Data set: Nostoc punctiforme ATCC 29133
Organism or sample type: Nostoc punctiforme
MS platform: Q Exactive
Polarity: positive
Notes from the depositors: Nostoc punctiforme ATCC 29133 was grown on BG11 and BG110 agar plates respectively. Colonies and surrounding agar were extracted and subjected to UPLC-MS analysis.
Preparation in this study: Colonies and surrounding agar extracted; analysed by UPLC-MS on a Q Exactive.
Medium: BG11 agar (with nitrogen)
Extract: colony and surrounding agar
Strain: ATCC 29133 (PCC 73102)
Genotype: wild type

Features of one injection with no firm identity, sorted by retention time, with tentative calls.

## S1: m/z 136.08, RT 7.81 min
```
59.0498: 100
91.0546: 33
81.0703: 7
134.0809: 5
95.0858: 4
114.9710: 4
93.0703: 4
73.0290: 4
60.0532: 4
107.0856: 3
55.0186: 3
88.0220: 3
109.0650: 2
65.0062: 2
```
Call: Fragments with one fitting formula: 59.0498 C3H7O+.

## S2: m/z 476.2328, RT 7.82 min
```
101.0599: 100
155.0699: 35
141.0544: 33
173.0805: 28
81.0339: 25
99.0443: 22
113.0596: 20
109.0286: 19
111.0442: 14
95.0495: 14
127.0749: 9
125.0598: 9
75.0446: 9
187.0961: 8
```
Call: Fragments with one fitting formula: 125.0598 C7H9O2+, 113.0596 C6H9O2+, 111.0442 C6H7O2+, 109.0286 C6H5O2+, 101.0599 C5H9O2+, 99.0443 C5H7O2+, 95.0495 C6H7O+, 81.0339 C5H5O+, 75.0446 C3H7O2+.

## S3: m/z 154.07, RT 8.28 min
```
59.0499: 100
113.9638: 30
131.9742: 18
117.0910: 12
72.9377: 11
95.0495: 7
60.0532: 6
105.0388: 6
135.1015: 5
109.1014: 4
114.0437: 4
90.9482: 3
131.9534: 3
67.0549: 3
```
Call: Unassigned.

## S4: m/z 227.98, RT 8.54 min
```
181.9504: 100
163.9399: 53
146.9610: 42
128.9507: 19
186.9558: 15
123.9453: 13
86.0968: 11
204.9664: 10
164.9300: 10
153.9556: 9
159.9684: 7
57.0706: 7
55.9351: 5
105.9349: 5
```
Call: Likely inorganic or metal-containing ion.

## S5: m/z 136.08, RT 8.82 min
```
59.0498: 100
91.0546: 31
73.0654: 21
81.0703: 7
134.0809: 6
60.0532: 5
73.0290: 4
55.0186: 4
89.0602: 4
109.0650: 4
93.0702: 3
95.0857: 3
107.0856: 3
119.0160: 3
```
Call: Fragments with one fitting formula: 73.0654 C4H9O+, 59.0498 C3H7O+.

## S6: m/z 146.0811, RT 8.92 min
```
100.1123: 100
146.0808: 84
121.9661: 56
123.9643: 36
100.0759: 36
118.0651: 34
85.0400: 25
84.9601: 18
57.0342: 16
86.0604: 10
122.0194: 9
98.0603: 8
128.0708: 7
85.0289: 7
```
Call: Fragments with one fitting formula: 128.0708 C6H10NO2+, 100.0759 C5H10NO+, 98.0603 C5H8NO+, 86.0604 C4H8NO+, 85.0400 C3H5N2O+, 85.0289 C4H5O2+.

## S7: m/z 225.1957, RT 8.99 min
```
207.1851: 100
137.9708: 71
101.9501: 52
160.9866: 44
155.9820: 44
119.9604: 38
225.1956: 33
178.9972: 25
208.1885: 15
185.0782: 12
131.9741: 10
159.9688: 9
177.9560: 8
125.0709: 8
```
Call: Fragments with one fitting formula: 125.0709 C6H9N2O+.

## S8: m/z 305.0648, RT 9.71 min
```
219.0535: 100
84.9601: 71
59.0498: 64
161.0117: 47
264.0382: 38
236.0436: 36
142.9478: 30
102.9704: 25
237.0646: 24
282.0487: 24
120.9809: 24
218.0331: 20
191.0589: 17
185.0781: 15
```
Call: Fragments with one fitting formula: 59.0498 C3H7O+.

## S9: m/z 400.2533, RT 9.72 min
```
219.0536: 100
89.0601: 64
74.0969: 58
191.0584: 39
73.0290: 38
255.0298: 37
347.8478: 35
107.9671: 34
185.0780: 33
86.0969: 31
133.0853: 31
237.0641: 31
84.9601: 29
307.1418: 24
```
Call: Fragments with one fitting formula: 89.0601 C4H9O2+, 86.0969 C5H12N+, 74.0969 C4H12N+, 73.0290 C3H5O2+.

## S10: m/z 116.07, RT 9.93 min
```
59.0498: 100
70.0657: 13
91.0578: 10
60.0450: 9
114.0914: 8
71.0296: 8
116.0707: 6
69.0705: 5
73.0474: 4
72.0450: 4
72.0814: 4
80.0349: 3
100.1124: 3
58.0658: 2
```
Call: Fragments with one fitting formula: 70.0657 C4H8N+, 60.0450 C2H6NO+, 59.0498 C3H7O+.

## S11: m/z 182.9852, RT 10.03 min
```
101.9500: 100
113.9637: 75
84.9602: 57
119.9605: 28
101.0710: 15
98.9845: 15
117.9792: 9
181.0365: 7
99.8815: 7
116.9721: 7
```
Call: Likely inorganic or metal-containing ion.

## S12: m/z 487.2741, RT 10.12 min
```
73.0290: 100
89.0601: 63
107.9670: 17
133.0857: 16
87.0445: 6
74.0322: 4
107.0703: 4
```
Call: Fragments with one fitting formula: 89.0601 C4H9O2+, 87.0445 C4H7O2+, 73.0290 C3H5O2+.

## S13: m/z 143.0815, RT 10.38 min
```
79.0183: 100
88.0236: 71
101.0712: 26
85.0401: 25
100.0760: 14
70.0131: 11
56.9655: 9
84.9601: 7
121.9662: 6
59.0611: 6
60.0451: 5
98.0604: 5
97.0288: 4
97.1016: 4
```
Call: Fragments with one fitting formula: 101.0712 C4H9N2O+, 100.0760 C5H10NO+, 85.0401 C3H5N2O+.

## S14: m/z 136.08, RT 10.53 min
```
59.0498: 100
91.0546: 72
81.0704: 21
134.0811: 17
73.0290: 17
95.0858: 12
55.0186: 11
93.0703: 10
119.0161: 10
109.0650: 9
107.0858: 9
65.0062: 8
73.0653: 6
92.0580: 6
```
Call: Fragments with one fitting formula: 73.0653 C4H9O+, 59.0498 C3H7O+.

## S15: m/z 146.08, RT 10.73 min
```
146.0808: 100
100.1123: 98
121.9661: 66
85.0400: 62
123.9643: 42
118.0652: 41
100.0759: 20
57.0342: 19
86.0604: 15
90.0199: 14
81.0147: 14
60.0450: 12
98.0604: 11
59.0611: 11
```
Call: Fragments with one fitting formula: 100.0759 C5H10NO+, 98.0604 C5H8NO+, 86.0604 C4H8NO+, 85.0400 C3H5N2O+, 60.0450 C2H6NO+.

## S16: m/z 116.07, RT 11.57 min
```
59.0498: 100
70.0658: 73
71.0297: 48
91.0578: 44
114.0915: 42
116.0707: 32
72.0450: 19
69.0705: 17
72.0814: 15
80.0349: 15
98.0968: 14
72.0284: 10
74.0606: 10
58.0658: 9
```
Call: Fragments with one fitting formula: 74.0606 C3H8NO+, 72.0814 C4H10N+, 72.0450 C3H6NO+, 70.0658 C4H8N+, 69.0705 C5H9+, 58.0658 C3H8N+.

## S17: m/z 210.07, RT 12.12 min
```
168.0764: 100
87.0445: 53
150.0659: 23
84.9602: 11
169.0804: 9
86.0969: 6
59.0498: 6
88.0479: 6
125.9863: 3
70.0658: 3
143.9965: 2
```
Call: No annotation.

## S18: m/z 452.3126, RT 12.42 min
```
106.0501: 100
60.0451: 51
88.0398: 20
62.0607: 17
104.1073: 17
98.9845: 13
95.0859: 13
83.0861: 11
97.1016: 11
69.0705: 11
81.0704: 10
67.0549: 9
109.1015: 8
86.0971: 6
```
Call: Fragments with one fitting formula: 109.1015 C8H13+, 106.0501 C3H8NO3+, 104.1073 C5H14NO+, 97.1016 C7H13+, 95.0859 C7H11+, 88.0398 C3H6NO2+, 86.0971 C5H12N+, 83.0861 C6H11+, 81.0704 C6H9+, 69.0705 C5H9+, 67.0549 C5H7+.

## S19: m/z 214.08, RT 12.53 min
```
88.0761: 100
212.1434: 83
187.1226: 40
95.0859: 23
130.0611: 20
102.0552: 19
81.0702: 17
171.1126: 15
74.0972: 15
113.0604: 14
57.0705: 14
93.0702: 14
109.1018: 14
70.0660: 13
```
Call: Fragments with one fitting formula: 102.0552 C4H8NO2+, 88.0761 C4H10NO+.

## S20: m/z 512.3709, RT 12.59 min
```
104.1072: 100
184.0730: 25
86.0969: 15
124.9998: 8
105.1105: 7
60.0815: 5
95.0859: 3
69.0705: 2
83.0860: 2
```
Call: Fragments with one fitting formula: 104.1072 C5H14NO+, 86.0969 C5H12N+.

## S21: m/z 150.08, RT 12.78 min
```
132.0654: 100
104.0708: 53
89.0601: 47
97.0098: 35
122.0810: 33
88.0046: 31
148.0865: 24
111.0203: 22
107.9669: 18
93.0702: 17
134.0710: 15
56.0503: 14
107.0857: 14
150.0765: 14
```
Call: Fragments with one fitting formula: 93.0702 C7H9+.

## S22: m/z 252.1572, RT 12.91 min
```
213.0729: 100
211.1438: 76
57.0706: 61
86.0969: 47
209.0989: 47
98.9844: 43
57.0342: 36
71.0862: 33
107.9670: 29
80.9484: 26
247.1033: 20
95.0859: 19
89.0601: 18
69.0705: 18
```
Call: Fragments with one fitting formula: 95.0859 C7H11+, 89.0601 C4H9O2+, 86.0969 C5H12N+, 71.0862 C5H11+, 69.0705 C5H9+.

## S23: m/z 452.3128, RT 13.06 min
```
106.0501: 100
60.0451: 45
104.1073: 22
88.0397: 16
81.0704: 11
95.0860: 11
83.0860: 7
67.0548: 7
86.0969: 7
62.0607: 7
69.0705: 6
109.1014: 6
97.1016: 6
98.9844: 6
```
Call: Fragments with one fitting formula: 109.1014 C8H13+, 106.0501 C3H8NO3+, 104.1073 C5H14NO+, 97.1016 C7H13+, 95.0860 C7H11+, 88.0397 C3H6NO2+, 86.0969 C5H12N+, 83.0860 C6H11+, 81.0704 C6H9+, 69.0705 C5H9+, 67.0548 C5H7+.

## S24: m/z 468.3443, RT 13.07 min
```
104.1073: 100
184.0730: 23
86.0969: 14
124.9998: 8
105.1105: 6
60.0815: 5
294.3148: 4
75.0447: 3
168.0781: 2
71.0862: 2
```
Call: Fragments with one fitting formula: 104.1073 C5H14NO+, 86.0969 C5H12N+. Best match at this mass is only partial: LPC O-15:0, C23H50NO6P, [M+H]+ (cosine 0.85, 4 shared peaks).

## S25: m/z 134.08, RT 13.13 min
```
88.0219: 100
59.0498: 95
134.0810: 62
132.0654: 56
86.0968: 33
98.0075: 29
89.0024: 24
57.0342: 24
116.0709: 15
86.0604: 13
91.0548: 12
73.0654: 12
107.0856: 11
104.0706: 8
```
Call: Fragments with one fitting formula: 132.0654 C5H10NO3+, 116.0709 C5H10NO2+, 104.0706 C4H10NO2+, 86.0968 C5H12N+, 86.0604 C4H8NO+, 73.0654 C4H9O+, 59.0498 C3H7O+.

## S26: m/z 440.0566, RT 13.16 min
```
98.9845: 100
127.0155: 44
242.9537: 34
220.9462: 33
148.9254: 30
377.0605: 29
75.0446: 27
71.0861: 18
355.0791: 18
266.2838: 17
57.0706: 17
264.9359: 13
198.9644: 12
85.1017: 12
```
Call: Fragments with one fitting formula: 85.1017 C6H13+, 75.0446 C3H7O2+, 71.0861 C5H11+.

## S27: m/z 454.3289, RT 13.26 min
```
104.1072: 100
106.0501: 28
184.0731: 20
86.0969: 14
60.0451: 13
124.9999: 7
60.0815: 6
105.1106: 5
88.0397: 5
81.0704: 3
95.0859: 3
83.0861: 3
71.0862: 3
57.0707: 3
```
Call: Fragments with one fitting formula: 106.0501 C3H8NO3+, 104.1072 C5H14NO+, 86.0969 C5H12N+, 60.0815 C3H10N+, 60.0451 C2H6NO+. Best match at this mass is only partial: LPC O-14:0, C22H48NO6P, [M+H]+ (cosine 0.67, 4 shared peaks).

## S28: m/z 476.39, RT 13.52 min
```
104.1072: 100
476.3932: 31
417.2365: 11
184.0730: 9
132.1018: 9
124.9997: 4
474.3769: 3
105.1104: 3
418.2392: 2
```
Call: Fragments with one fitting formula: 132.1018 C6H14NO2+, 104.1072 C5H14NO+.

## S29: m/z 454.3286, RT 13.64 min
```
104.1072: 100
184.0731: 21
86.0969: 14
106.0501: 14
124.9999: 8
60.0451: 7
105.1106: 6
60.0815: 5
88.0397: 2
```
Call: Fragments with one fitting formula: 106.0501 C3H8NO3+, 104.1072 C5H14NO+, 86.0969 C5H12N+. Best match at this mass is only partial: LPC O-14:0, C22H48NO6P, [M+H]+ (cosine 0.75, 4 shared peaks).
